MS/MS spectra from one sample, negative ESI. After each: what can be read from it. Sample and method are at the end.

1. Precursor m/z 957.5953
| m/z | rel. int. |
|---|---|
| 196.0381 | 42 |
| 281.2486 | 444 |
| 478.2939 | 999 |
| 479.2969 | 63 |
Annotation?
Ion formula probably C46H91N2O14P2-. Class: Glycerophospholipids.
Assigned peaks: m/z 196.0381 C5H11NO5P-; m/z 281.2486 C18H33O2-; m/z 478.2939 C23H45NO7P-

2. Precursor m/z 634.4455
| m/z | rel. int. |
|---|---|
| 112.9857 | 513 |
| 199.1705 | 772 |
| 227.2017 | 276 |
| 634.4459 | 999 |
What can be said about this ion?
C33H65NO8P-; most likely C33H66NO8P as [M-H]-. No structure assigned. Class: Glycerophospholipids.
Ranked candidates for C33H66NO8P [M-H]-: CCCCCCCCCCCCCC(=O)OC(COC(=O)CCCCCCCCCCC)COP(=O)(O)OCCN(C)C (in silico): 0.06; CCCCCCCCCCCCCC(=O)OCC(COP(=O)(O)OCCN(C)C)OC(=O)CCCCCCCCCCC (in silico): 0.04; other: 0.90
Assigned peaks: m/z 199.1705 C12H23O2-; m/z 227.2017 C14H27O2-; m/z 634.4459 precursor

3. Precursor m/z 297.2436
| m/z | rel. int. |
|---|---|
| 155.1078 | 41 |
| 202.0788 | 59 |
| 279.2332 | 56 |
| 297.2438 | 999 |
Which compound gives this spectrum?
C18H33O3-; most likely C18H34O3 as [M-H]-. No structure assigned. Class: Fatty Acyls.
Assigned peaks: m/z 155.1078 C9H15O2-; m/z 279.2332 C18H31O2- loss of H2O; m/z 297.2438 precursor

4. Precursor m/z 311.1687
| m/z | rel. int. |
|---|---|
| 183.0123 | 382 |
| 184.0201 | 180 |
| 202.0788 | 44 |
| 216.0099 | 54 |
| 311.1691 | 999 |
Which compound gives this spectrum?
[M-H]- of C17H28O3S; a weak lead is 4-undecan-2-ylbenzenesulfonic acid, CCCCCCCCCC(C)c1ccc(S(=O)(=O)O)cc1 or something close to it. Class: Benzene and substituted derivatives.
Ranked candidates for C17H28O3S [M-H]-: 4-undecan-2-ylbenzenesulfonic acid, CCCCCCCCCC(C)c1ccc(S(=O)(=O)O)cc1: 0.16; 4-undecan-3-ylbenzenesulfonic acid, CCCCCCCCC(CC)c1ccc(S(=O)(=O)O)cc1: 0.05; C11-LAS, CCCCCCC(CCCC)c1ccc(S(=O)(=O)O)cc1: 0.04; other: 0.75
Assigned peaks: m/z 183.0123 C8H7O3S-; m/z 184.0201 C8H8O3S-•; m/z 311.1691 precursor

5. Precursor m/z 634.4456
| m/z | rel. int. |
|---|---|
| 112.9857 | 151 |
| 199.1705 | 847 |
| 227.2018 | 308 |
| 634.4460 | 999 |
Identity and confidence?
C33H65NO8P-; most likely C33H66NO8P as [M-H]-. No structure assigned. Class: Glycerophospholipids.
Ranked candidates for C33H66NO8P [M-H]-: CCCCCCCCCCCCCC(=O)OC(COC(=O)CCCCCCCCCCC)COP(=O)(O)OCCN(C)C (in silico): 0.06; CCCCCCCCCCCCCC(=O)OCC(COP(=O)(O)OCCN(C)C)OC(=O)CCCCCCCCCCC (in silico): 0.04; other: 0.90
Assigned peaks: m/z 199.1705 C12H23O2-; m/z 227.2018 C14H27O2-; m/z 634.4460 precursor

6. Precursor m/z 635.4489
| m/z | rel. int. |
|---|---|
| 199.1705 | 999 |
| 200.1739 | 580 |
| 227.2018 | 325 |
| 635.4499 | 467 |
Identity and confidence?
Likely the lipid PE 28:0 (C33H66NO8P, [M-H]-). What was isolated is the M+1 isotope of that ion.

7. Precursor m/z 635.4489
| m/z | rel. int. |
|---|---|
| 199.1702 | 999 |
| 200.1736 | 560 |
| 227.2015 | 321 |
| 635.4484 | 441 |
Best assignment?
Likely the lipid PE 28:0 (C33H66NO8P, [M-H]-). What was isolated is the M+1 isotope of that ion.

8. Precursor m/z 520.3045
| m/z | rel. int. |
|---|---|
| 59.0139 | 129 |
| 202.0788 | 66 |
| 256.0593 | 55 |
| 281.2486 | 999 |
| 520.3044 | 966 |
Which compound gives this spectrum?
C25H47NO8P-; most likely C25H48NO8P as [M-H]-. No structure assigned. Class: Glycerophospholipids.
Assigned peaks: m/z 59.0139 C2H3O2-; m/z 256.0593 C7H15NO7P-; m/z 281.2486 C18H33O2-; m/z 520.3044 precursor

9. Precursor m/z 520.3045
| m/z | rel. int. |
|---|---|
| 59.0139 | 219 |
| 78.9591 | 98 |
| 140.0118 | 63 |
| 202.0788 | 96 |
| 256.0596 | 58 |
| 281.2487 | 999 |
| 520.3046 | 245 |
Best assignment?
C25H47NO8P-; most likely C25H48NO8P as [M-H]-. No structure assigned. Class: Glycerophospholipids.
Assigned peaks: m/z 59.0139 C2H3O2-; m/z 78.9591 O3P-; m/z 140.0118 C2H7NO4P-; m/z 256.0596 C7H15NO7P-; m/z 281.2487 C18H33O2-; m/z 520.3046 precursor

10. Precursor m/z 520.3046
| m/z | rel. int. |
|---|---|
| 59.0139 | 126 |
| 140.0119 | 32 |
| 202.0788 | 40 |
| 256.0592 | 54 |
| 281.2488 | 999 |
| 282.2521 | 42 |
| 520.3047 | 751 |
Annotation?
C25H47NO8P-; most likely C25H48NO8P as [M-H]-. No structure assigned. Class: Glycerophospholipids.
Assigned peaks: m/z 59.0139 C2H3O2-; m/z 256.0592 C7H15NO7P-; m/z 281.2488 C18H33O2-; m/z 520.3047 precursor

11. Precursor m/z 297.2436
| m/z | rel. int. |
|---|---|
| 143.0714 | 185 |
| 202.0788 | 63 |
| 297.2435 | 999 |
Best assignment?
C18H33O3-; most likely C18H34O3 as [M-H]-. No structure assigned.
Assigned peaks: m/z 143.0714 C7H11O3-; m/z 297.2435 precursor

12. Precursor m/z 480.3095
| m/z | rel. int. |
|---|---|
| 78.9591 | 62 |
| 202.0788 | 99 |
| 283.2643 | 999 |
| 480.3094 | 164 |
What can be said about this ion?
A weak lead: LPE 18:0, C23H48NO7P, [M-H]-.
Assigned peaks: m/z 78.9591 O3P-; m/z 283.2643 C18H35O2-; m/z 480.3094 precursor

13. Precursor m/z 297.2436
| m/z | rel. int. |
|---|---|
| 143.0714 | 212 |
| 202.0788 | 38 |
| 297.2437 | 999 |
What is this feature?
C18H33O3-; most likely C18H34O3 as [M-H]-. No structure assigned.
Assigned peaks: m/z 143.0714 C7H11O3-; m/z 297.2437 precursor

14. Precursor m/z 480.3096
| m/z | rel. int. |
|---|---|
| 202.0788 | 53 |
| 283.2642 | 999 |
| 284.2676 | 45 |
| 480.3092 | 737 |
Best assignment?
A weak lead: LPE 18:0, C23H48NO7P, [M-H]-.
Assigned peaks: m/z 283.2642 C18H35O2-; m/z 480.3092 precursor

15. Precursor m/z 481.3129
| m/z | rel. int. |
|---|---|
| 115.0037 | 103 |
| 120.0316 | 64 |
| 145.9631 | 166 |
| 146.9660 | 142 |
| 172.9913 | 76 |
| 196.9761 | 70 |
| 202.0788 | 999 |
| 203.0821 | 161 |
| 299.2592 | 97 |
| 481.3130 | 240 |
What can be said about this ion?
A weak lead: LPE 18:0, C23H48NO7P, [M-H]-. What was isolated is the M+1 isotope of that ion.
